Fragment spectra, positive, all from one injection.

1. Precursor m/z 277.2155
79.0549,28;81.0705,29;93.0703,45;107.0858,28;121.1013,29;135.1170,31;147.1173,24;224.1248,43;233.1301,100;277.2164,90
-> Composition C18H29O2+; not identified further. (p = 1.00). tR 9.0 min.
Annotated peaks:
  79.0549: C6H7+
  81.0705: C6H9+
  93.0703: C7H9+
  107.0858: C8H11+
  121.1013: C9H13+
  135.1170: C10H15+
  147.1173: C11H15+
  277.2164: precursor

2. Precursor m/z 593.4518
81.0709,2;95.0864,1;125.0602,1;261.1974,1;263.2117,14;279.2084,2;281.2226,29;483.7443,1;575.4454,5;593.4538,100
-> Ranked ion formulas (unconfirmed): C34H61N2O6+ 0.33. Small ions: 81.0709 C6H9+. tR 9.0 min.

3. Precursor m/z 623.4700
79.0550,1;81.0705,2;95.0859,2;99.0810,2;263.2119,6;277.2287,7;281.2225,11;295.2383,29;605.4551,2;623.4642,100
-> Small ions: 99.0810 C6H11O+, 95.0859 C7H11+, 81.0705 C6H9+. tR 9.1 min.

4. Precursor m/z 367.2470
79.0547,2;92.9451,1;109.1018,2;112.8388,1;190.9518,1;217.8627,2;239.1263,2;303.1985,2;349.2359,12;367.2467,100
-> [M+Na]+ of C19H36O5; a weak lead is bempedoic acid, CC(C)(CCCCCC(O)CCCCCC(C)(C)C(=O)O)C(=O)O or something close to it. (p = 0.55). tR 9.1 min.
Annotated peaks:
  79.0547: C6H7+
  109.1018: C8H13+
  239.1263: C11H20NaO4+
  349.2359: C19H34NaO4+
  367.2467: precursor

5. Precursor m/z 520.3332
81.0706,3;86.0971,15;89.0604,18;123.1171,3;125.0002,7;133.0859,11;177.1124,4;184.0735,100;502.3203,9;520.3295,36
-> Small ions: 89.0604 C4H9O2+, 86.0971 C5H12N+. Possible markers: 89.0604 (polyethylene glycol unit). tR 9.1 min.

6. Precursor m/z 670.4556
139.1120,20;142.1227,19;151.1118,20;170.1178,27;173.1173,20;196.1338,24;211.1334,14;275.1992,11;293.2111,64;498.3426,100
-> No confident match or formula. tR 9.1 min.

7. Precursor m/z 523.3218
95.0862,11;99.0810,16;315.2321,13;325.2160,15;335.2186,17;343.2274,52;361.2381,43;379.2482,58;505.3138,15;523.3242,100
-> Ranked ion formulas (unconfirmed): C24H47N2O10+ 0.51. The first would be C24H46N2O10 as [M+H]+. Assuming C24H47N2O10+: main product ions: 505.3138 C24H45N2O9+, 379.2482 C22H35O5+, 361.2381 C22H33O4+, 343.2274 C22H31O3+, 335.2186 C15H31N2O6+, 315.2321 C21H31O2+, 99.0810 C6H11O+, 95.0862 C7H11+. Mass differences fit H2O to 505.3138. tR 9.1 min.

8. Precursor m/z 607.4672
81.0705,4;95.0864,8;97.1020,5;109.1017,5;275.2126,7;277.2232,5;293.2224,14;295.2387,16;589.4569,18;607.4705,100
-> Mass differences fit H2O to 589.4569. Small ions: 109.1017 C8H13+, 97.1020 C7H13+, 95.0864 C7H11+, 81.0705 C6H9+. tR 9.2 min.

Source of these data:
Organism: Mus musculus
Instrument: Q Exactive
Sample metadata: extract: methanol-water (4:1); health: healthy; treatment: iron-enriched diet (0.6% Fe); time: day 75; material: feces; method: C18 reverse phase, positive ESI, Q Exactive
Title: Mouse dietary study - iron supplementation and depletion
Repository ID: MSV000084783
